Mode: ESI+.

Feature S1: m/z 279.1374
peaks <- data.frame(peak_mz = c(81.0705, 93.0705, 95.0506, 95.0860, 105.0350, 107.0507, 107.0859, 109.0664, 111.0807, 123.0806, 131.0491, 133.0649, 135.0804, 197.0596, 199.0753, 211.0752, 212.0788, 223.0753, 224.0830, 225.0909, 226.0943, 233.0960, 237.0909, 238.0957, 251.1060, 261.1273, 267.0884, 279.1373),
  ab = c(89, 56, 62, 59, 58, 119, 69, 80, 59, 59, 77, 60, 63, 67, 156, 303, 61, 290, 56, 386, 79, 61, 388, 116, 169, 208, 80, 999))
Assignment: C19H19O2+; most likely C19H18O2 as [M+H]+. No structure assigned. It comes off at 3.0 min.
Chance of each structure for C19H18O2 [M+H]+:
0.21 Oc1ccc2cc1-c1cc(ccc1O)CCC=CC=CC2
0.08 Oc1ccc2cc1Oc1ccc(cc1)CCC=CC=CC2
0.71 not listed
Assigned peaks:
81.0705 C6H9+
93.0705 C7H9+
95.0860 C7H11+
107.0859 C8H11+
111.0807 C7H11O+
131.0491 C9H7O+
133.0649 C9H9O+
197.0596 C13H9O2+ (C6H10 lost)
199.0753 C13H11O2+ (C6H8 lost)
211.0752 C14H11O2+ (C5H8 lost)
223.0753 C15H11O2+ (C4H8 lost)
224.0830 C15H12O2+•
225.0909 C15H13O2+ (C4H6 lost)
233.0960 C17H13O+ (C2H6O lost)
237.0909 C16H13O2+ (C3H6 lost)
251.1060 C17H15O2+ (C2H4 lost)
261.1273 C19H17O+ (H2O lost)
279.1373 C19H19O2+ (precursor)

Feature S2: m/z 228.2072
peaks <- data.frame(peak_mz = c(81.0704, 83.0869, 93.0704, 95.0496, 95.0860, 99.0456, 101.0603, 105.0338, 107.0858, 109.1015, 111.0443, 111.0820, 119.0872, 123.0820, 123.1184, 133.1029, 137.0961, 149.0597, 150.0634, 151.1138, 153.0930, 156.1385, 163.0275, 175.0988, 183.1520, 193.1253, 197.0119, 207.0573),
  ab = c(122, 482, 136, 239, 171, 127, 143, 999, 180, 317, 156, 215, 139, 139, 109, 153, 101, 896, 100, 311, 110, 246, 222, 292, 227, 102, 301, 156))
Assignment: Tentative composition C12H26N3O+. This scan alone may not settle the call. Some main peaks are unassigned, so the spectrum may be mixed. It comes off at 3.0 min.

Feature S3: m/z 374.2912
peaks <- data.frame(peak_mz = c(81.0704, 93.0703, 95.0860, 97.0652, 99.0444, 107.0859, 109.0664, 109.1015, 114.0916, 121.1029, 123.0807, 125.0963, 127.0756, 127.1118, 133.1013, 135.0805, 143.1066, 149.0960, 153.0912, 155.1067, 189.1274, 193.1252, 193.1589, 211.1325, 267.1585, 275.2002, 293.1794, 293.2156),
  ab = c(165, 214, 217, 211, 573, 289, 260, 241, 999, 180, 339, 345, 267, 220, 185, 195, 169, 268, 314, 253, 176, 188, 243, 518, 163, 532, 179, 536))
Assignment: By mass alone: 133.1013 C10H13+, 127.1118 C8H15O+, 127.0756 C7H11O2+, 114.0916 C6H12NO+, 109.1015 C8H13+, 107.0859 C8H11+, 99.0444 C5H7O2+, 97.0652 C6H9O+, 95.0860 C7H11+, 93.0703 C7H9+, 81.0704 C6H9+. No formula scored well. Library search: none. It comes off at 3.0 min.

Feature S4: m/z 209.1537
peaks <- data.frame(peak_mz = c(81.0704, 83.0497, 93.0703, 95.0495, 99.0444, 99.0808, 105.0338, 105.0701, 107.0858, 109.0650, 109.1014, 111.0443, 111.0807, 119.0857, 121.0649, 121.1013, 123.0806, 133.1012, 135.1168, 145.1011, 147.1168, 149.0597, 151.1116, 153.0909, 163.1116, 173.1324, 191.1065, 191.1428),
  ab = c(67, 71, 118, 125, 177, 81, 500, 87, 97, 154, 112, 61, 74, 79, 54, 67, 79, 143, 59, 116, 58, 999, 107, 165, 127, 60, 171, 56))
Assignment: C13H21O2+; most likely C13H20O2 as [M+H]+. No structure assigned. It comes off at 3.0 min.
Assigned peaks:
81.0704 C6H9+
83.0497 C5H7O+
93.0703 C7H9+
95.0495 C6H7O+
99.0444 C5H7O2+
99.0808 C6H11O+
105.0338 C7H5O+
105.0701 C8H9+
107.0858 C8H11+
109.0650 C7H9O+
109.1014 C8H13+
111.0443 C6H7O2+ (C7H14 lost)
111.0807 C7H11O+ (C6H10O lost)
119.0857 C9H11+ (C4H10O2 lost)
121.0649 C8H9O+ (C5H12O lost)
121.1013 C9H13+ (C4H8O2 lost)
133.1012 C10H13+ (C3H8O2 lost)
135.1168 C10H15+ (C3H6O2 lost)
145.1011 C11H13+ (C2H8O2 lost)
147.1168 C11H15+ (C2H6O2 lost)
151.1116 C10H15O+ (C3H6O lost)
153.0909 C9H13O2+ (C4H8 lost)
163.1116 C11H15O+ (C2H6O lost)
173.1324 C13H17+ (2 H2O lost)
191.1428 C13H19O+ (H2O lost)

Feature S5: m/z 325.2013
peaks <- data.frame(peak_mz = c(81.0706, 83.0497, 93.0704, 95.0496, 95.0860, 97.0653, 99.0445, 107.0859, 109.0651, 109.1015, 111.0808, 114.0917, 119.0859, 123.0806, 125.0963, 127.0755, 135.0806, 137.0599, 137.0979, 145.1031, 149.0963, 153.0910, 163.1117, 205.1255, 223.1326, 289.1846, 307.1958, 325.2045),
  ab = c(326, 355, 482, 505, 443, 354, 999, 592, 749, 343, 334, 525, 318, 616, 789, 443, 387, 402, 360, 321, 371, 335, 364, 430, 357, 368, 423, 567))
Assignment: By mass alone: 149.0963 C10H13O+, 127.0755 C7H11O2+, 119.0859 C9H11+, 114.0917 C6H12NO+, 111.0808 C7H11O+, 109.1015 C8H13+, 109.0651 C7H9O+, 107.0859 C8H11+, 99.0445 C5H7O2+, 97.0653 C6H9O+, 95.0860 C7H11+, 95.0496 C6H7O+, 93.0704 C7H9+, 83.0497 C5H7O+, 81.0706 C6H9+. No formula scored well. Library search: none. It comes off at 3.1 min.

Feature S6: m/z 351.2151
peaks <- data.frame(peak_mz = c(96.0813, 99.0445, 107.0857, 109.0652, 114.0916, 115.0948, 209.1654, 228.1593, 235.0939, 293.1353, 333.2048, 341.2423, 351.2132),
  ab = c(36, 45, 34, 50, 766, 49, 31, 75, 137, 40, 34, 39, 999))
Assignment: The ion is C18H32NaO5+. This scan alone may not settle the call. It comes off at 3.1 min.

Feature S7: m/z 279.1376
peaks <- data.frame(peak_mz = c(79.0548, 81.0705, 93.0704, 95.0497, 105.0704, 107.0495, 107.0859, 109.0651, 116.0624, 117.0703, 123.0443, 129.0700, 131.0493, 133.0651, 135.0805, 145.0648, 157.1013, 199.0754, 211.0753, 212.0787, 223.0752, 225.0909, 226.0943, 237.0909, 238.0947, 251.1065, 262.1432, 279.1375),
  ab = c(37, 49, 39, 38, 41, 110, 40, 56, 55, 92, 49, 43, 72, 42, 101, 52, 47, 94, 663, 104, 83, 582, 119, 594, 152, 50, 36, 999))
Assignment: Tentatively Oc1ccc2cc1Oc1ccc(cc1)CCC=CC=CC2 or a related isomer (C19H18O2, [M+H]+). It comes off at 3.1 min.
Chance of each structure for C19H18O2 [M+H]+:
0.41 Oc1ccc2cc1Oc1ccc(cc1)CCC=CC=CC2
0.03 Oc1ccc2cc1-c1cc(ccc1O)CCC=CC=CC2
0.56 not listed
Assigned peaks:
79.0548 C6H7+
81.0705 C6H9+
93.0704 C7H9+
95.0497 C6H7O+
105.0704 C8H9+
107.0495 C7H7O+
107.0859 C8H11+
109.0651 C7H9O+
117.0703 C9H9+
123.0443 C7H7O2+
129.0700 C10H9+
131.0493 C9H7O+
133.0651 C9H9O+
145.0648 C10H9O+
157.1013 C12H13+
199.0754 C13H11O2+ (C6H8 lost)
211.0753 C14H11O2+ (C5H8 lost)
223.0752 C15H11O2+ (C4H8 lost)
225.0909 C15H13O2+ (C4H6 lost)
237.0909 C16H13O2+ (C3H6 lost)
251.1065 C17H15O2+ (C2H4 lost)
279.1375 C19H19O2+ (precursor)

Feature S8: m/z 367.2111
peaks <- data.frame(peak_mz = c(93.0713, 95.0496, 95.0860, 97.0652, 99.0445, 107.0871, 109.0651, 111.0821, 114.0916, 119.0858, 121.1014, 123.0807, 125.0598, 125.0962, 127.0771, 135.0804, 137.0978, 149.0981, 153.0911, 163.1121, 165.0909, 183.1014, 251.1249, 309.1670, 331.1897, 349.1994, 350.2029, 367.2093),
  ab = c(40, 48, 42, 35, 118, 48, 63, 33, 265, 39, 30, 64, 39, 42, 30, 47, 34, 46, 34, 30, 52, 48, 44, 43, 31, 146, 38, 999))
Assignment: Mass differences fit 2 H2O to 331.1897. By mass alone: 163.1121 C11H15O+, 125.0598 C7H9O2+, 121.1014 C9H13+, 119.0858 C9H11+, 114.0916 C6H12NO+, 109.0651 C7H9O+, 99.0445 C5H7O2+, 97.0652 C6H9O+, 95.0860 C7H11+, 95.0496 C6H7O+. No formula scored well. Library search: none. It comes off at 3.1 min.

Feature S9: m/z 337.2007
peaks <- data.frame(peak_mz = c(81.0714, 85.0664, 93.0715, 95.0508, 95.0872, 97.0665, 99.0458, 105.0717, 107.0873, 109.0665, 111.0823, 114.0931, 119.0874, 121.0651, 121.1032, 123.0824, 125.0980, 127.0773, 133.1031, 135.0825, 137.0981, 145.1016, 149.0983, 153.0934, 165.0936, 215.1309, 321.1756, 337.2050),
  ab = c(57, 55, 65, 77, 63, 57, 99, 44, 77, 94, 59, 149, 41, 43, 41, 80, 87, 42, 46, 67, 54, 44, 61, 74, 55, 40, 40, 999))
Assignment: By mass alone: 145.1016 C11H13+, 121.0651 C8H9O+. No formula scored well. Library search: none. It comes off at 3.1 min.

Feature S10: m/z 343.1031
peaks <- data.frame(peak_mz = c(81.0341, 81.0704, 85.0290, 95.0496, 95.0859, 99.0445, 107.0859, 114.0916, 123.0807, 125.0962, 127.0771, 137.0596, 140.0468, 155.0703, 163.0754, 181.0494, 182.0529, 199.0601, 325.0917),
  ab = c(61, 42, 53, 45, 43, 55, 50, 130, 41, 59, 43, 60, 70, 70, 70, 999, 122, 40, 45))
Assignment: Tentative composition C15H19O9+. It comes off at 3.1 min.
Assigned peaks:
81.0341 C5H5O+
81.0704 C6H9+
85.0290 C4H5O2+
95.0496 C6H7O+
95.0859 C7H11+
99.0445 C5H7O2+
107.0859 C8H11+
137.0596 C8H9O2+
155.0703 C8H11O3+
163.0754 C10H11O2+
181.0494 C9H9O4+
199.0601 C9H11O5+
325.0917 C15H17O8+ (H2O lost)

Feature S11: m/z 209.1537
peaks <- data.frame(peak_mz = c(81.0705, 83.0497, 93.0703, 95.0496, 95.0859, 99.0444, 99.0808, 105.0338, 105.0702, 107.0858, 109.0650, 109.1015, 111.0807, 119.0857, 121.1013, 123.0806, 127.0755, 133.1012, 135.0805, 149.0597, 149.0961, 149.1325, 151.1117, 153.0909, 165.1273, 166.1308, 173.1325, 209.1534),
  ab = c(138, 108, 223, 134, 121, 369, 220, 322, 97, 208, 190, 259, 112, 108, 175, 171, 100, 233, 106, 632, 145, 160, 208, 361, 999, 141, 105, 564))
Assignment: C13H21O2+; most likely C13H20O2 as [M+H]+. No structure assigned. It comes off at 3.1 min.
Assigned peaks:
81.0705 C6H9+
83.0497 C5H7O+
93.0703 C7H9+
95.0496 C6H7O+
95.0859 C7H11+
99.0444 C5H7O2+
99.0808 C6H11O+
105.0338 C7H5O+
105.0702 C8H9+
107.0858 C8H11+
109.0650 C7H9O+
109.1015 C8H13+
111.0807 C7H11O+ (C6H10O lost)
119.0857 C9H11+ (C4H10O2 lost)
121.1013 C9H13+ (C4H8O2 lost)
127.0755 C7H11O2+ (C6H10 lost)
133.1012 C10H13+ (C3H8O2 lost)
149.0961 C10H13O+ (C3H8O lost)
149.1325 C11H17+ (C2H4O2 lost)
151.1117 C10H15O+ (C3H6O lost)
153.0909 C9H13O2+ (C4H8 lost)
165.1273 C11H17O+ (C2H4O lost)
173.1325 C13H17+ (2 H2O lost)
209.1534 C13H21O2+ (precursor)

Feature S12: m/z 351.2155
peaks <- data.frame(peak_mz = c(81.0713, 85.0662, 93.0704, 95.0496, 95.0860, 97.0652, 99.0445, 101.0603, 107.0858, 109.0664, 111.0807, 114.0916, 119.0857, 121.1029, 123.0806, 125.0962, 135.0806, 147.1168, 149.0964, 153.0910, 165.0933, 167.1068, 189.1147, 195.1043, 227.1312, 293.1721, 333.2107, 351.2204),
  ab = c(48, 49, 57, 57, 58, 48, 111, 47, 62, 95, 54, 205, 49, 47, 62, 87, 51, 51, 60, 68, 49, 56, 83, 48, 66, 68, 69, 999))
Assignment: By mass alone: 149.0964 C10H13O+, 147.1168 C11H15+, 119.0857 C9H11+, 114.0916 C6H12NO+, 111.0807 C7H11O+, 107.0858 C8H11+, 101.0603 C5H9O2+, 99.0445 C5H7O2+, 97.0652 C6H9O+, 95.0860 C7H11+, 95.0496 C6H7O+, 93.0704 C7H9+. No formula scored well. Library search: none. It comes off at 3.2 min.

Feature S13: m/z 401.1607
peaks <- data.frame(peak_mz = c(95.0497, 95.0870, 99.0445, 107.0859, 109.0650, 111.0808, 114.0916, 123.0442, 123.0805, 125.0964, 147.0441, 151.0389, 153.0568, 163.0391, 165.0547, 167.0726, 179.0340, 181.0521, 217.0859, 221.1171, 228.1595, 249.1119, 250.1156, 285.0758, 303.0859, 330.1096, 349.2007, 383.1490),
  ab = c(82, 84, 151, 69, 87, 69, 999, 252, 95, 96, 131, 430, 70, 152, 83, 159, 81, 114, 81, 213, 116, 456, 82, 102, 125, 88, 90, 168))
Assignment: Tentative composition C22H25O7+. This scan alone may not settle the call. It comes off at 3.2 min.
Assigned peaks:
95.0497 C6H7O+
99.0445 C5H7O2+
107.0859 C8H11+
109.0650 C7H9O+
111.0808 C7H11O+
123.0442 C7H7O2+
147.0441 C9H7O2+
151.0389 C8H7O3+
163.0391 C9H7O3+
165.0547 C9H9O3+
179.0340 C9H7O4+
217.0859 C13H13O3+
221.1171 C13H17O3+
249.1119 C14H17O4+
285.0758 C16H13O5+
303.0859 C16H15O6+ (C6H10O lost)
383.1490 C22H23O6+ (H2O lost)

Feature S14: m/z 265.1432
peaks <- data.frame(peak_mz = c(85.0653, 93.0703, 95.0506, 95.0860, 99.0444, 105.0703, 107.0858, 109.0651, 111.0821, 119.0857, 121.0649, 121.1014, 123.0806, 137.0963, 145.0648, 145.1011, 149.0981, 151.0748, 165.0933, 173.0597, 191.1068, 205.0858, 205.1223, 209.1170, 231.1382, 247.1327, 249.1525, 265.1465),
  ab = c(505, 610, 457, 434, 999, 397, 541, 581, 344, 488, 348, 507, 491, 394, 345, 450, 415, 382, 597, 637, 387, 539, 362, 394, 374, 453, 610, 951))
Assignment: Mass differences fit H2O to 247.1327, C2H4O2 to 205.1223, C6H10O4 to 119.0857. By mass alone: 145.1011 C11H13+, 137.0963 C9H13O+, 121.1014 C9H13+, 121.0649 C8H9O+, 119.0857 C9H11+, 109.0651 C7H9O+, 107.0858 C8H11+, 105.0703 C8H9+, 99.0444 C5H7O2+, 95.0860 C7H11+, 93.0703 C7H9+, 85.0653 C5H9O+. No formula scored well. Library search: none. It comes off at 3.2 min.

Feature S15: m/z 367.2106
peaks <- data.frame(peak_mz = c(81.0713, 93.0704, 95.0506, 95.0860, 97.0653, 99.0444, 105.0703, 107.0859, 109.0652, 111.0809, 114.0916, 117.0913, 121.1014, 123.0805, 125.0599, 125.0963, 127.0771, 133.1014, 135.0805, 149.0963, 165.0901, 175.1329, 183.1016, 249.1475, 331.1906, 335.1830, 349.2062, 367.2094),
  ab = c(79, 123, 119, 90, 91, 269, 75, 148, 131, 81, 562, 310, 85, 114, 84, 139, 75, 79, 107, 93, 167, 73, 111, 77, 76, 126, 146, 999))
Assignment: Mass differences fit 2 H2O to 331.1906. By mass alone: 149.0963 C10H13O+, 133.1014 C10H13+, 125.0599 C7H9O2+, 121.1014 C9H13+, 117.0913 C6H13O2+, 114.0916 C6H12NO+, 111.0809 C7H11O+, 109.0652 C7H9O+, 107.0859 C8H11+, 105.0703 C8H9+, 99.0444 C5H7O2+, 97.0653 C6H9O+, 95.0860 C7H11+, 93.0704 C7H9+. No formula scored well. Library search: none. It comes off at 3.2 min.

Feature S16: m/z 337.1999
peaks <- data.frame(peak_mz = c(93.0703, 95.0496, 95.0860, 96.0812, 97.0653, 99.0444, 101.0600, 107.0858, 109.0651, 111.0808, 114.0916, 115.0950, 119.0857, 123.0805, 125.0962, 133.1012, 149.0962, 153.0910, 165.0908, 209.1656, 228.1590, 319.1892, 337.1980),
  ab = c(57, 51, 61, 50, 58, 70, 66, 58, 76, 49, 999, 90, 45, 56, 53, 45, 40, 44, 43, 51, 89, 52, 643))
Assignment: By mass alone: 114.0916 C6H12NO+, 109.0651 C7H9O+, 107.0858 C8H11+, 101.0600 C5H9O2+, 99.0444 C5H7O2+, 97.0653 C6H9O+, 95.0860 C7H11+, 95.0496 C6H7O+, 93.0703 C7H9+. No formula scored well. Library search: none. It comes off at 3.2 min.

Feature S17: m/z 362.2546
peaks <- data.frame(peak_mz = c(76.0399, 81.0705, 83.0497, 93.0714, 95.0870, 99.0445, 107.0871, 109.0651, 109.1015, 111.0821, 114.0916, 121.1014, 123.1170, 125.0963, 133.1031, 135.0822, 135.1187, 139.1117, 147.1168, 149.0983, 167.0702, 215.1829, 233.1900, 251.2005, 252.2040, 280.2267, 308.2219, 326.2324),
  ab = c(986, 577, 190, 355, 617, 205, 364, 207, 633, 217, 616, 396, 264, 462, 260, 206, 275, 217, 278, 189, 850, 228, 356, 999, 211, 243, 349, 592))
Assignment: C18H36NO6+; most likely C18H35NO6 as [M+H]+. No structure assigned. This scan alone may not settle the call. It comes off at 3.2 min.
Chance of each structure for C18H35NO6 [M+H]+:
0.16 O=C(O)CNC(=O)CCCCCCCC(O)C(O)CCCCCCO (in silico)
0.84 not listed
Assigned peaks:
76.0399 C2H6NO2+
81.0705 C6H9+
83.0497 C5H7O+
99.0445 C5H7O2+
109.0651 C7H9O+
109.1015 C8H13+
114.0916 C6H12NO+
121.1014 C9H13+
123.1170 C9H15+
139.1117 C9H15O+
147.1168 C11H15+
167.0702 C9H11O3+
233.1900 C16H25O+
251.2005 C16H27O2+
280.2267 C17H30NO2+ (CH6O4 lost)
308.2219 C18H30NO3+ (3 H2O lost)
326.2324 C18H32NO4+ (2 H2O lost)

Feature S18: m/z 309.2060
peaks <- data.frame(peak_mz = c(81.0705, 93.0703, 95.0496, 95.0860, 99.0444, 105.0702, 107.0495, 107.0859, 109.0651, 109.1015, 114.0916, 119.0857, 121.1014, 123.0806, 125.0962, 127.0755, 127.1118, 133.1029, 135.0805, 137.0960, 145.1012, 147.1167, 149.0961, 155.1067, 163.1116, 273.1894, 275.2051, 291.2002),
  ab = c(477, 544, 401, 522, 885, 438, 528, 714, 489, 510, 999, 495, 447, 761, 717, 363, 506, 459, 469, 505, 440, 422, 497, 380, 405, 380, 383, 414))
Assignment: The ion is C18H29O4+. It comes off at 3.3 min.
Assigned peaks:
81.0705 C6H9+
93.0703 C7H9+
95.0496 C6H7O+
95.0860 C7H11+
99.0444 C5H7O2+
105.0702 C8H9+
107.0495 C7H7O+
107.0859 C8H11+
109.0651 C7H9O+
109.1015 C8H13+
119.0857 C9H11+
121.1014 C9H13+
127.0755 C7H11O2+
127.1118 C8H15O+
137.0960 C9H13O+
145.1012 C11H13+
147.1167 C11H15+
149.0961 C10H13O+
155.1067 C9H15O2+
163.1116 C11H15O+

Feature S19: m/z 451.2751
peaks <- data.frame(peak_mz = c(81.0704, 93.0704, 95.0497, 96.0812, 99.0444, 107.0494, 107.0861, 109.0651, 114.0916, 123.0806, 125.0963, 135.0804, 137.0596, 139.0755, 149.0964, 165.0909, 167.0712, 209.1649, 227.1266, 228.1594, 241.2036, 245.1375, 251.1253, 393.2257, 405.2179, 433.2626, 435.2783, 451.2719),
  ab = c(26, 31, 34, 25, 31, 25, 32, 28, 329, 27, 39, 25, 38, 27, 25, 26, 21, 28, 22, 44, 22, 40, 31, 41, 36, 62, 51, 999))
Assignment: By mass alone: 167.0712 C9H11O3+, 149.0964 C10H13O+, 114.0916 C6H12NO+, 109.0651 C7H9O+, 107.0861 C8H11+, 107.0494 C7H7O+, 99.0444 C5H7O2+, 96.0812 C6H10N+, 95.0497 C6H7O+, 93.0704 C7H9+, 81.0704 C6H9+. No formula scored well. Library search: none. It comes off at 3.3 min.

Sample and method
Listed for the study as a whole: Homo sapiens, environmental samples
Instrument: Orbitrap (Q-Exactive)
Preparation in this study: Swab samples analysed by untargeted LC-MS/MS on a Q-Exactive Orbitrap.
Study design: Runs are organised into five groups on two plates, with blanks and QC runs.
Sample: material: swab
